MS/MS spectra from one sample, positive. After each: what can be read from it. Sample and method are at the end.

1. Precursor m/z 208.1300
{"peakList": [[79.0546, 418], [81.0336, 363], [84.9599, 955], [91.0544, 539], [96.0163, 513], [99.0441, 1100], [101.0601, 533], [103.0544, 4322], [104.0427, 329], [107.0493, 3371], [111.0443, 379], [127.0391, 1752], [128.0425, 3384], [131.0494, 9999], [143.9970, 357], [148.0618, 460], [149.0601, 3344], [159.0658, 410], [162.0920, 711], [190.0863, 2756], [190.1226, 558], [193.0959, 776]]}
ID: Low-mass fragments fit 101.0601 C5H9O2+, 99.0441 C5H7O2+. tR 1.8 min.

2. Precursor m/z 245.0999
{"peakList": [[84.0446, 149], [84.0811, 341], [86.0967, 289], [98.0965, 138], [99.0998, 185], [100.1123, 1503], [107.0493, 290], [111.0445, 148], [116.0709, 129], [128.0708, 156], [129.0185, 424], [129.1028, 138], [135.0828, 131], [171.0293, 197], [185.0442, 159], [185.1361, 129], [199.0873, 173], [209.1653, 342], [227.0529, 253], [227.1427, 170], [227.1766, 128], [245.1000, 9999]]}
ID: Low-mass fragments fit 171.0293 C7H7O5+, 129.1028 C6H13N2O+, 128.0708 C6H10NO2+, 116.0709 C5H10NO2+, 107.0493 C7H7O+, 98.0965 C6H12N+, 86.0967 C5H12N+, 84.0811 C5H10N+, 84.0446 C4H6NO+. Possible markers: 86.0967 (leucine or isoleucine immonium), 84.0811 (lysine or pipecolate immonium). tR 1.9 min.

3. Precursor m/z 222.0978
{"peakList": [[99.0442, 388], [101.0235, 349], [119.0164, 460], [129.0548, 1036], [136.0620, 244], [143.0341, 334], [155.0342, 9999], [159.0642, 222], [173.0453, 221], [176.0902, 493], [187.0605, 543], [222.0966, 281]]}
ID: Best ion formula, uncertain: C8H16NO6+. Estimated probability 0.56. tR 1.9 min.
Assigned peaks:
129.0548 C6H9O3+ (loss of C2H7NO3)
155.0342 C7H7O4+ (loss of CH9NO2)
187.0605 C8H11O5+ (loss of H2O + NH3)
222.0966 precursor

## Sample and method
Source given for the study: environmental samples
Instrument: Q Exactive
Setting: coral reef, Moorea
Extract: solid-phase extraction (PPL)
Material: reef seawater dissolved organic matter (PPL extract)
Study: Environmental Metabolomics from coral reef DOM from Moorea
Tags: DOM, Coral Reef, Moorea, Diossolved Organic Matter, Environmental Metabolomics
